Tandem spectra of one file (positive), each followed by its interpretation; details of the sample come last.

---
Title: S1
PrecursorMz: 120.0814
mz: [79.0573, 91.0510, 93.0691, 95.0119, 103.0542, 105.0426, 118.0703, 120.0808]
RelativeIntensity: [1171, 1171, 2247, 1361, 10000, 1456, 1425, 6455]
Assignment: The ion is C8H10N+. This scan alone may not settle the call. tR 69 s.
Assigned peaks: 120.0808 = precursor; 103.0542 = C8H7+ (loss of NH3); 93.0691 = C7H9+ (loss of HCN)

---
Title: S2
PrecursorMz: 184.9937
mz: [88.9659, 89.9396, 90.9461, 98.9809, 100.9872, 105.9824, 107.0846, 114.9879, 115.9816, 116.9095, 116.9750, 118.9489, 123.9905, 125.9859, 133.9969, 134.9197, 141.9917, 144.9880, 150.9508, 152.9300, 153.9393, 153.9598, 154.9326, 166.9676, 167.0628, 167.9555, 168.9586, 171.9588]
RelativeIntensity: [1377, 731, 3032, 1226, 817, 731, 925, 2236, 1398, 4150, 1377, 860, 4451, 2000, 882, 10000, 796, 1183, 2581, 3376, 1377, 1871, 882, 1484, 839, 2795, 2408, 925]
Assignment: Reads as inorganic or metal-containing ion. This scan alone may not settle the call. tR 69 s.

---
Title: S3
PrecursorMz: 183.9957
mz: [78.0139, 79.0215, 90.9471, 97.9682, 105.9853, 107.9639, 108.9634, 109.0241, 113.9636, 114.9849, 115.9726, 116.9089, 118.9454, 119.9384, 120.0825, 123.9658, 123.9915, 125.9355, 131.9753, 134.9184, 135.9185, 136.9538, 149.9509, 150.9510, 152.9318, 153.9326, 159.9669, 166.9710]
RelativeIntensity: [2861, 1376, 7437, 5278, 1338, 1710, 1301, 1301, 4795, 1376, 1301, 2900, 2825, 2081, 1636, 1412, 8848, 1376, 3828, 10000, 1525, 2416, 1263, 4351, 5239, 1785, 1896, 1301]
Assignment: Reads as inorganic or metal-containing ion. This scan alone may not settle the call. tR 71 s.

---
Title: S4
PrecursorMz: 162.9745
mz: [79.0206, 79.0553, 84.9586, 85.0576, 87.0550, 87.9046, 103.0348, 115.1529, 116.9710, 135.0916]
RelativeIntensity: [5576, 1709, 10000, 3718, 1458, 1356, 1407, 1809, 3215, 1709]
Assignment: No annotation. tR 71 s.

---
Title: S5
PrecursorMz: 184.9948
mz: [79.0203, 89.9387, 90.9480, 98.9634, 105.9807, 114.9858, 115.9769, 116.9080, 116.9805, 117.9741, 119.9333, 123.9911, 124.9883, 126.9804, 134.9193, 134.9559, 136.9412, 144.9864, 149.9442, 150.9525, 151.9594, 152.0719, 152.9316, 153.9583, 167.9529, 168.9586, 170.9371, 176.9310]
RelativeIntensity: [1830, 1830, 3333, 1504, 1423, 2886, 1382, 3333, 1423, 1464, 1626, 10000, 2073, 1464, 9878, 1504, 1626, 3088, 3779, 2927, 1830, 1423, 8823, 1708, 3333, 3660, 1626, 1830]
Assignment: Reads as inorganic or metal-containing ion. This scan alone may not settle the call. tR 72 s.

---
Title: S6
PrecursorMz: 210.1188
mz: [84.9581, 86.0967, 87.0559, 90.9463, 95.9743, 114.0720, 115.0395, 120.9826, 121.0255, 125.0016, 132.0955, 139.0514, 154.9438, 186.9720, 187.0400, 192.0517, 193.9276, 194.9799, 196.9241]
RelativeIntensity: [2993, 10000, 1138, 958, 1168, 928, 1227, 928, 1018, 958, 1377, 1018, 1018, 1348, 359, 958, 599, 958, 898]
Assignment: No annotation. tR 73 s.

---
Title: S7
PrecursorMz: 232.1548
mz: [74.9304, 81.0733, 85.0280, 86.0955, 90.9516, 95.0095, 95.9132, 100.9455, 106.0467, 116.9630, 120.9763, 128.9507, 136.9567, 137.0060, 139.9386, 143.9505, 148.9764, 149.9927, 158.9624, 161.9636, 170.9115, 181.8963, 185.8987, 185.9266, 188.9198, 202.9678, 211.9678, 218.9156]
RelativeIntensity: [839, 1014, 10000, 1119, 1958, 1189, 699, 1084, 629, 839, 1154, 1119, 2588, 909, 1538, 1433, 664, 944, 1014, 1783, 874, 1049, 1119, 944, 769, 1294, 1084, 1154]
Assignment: Ion formula probably C11H22NO4+. Much of the strong signal is not assigned to this ion. tR 74 s.

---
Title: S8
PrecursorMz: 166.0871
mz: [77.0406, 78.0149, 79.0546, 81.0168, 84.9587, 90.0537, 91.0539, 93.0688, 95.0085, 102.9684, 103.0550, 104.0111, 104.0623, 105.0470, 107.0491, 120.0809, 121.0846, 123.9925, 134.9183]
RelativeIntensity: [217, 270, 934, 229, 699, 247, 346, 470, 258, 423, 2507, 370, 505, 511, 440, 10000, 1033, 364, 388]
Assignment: Likely Phenylalanine, NC(Cc1ccccc1)C(=O)O (C9H11NO2, [M+H]+). tR 76 s.
Ranked candidates for C9H11NO2 [M+H]+: Phenylalanine, NC(Cc1ccccc1)C(=O)O: 75%; not listed: 25%
Assigned peaks: 120.0809 = C8H10N+ phenylalanine immonium; 107.0491 = C7H7O+ (loss of C2H5NO); 103.0550 = C8H7+ (loss of CH5NO2); 93.0688 = C7H9+ (loss of C2H3NO2); 79.0546 = C6H7+ (loss of C3H5NO2)

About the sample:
Instrument: maXis
This injection: run type: pooled QC; method: aqueous extract
Data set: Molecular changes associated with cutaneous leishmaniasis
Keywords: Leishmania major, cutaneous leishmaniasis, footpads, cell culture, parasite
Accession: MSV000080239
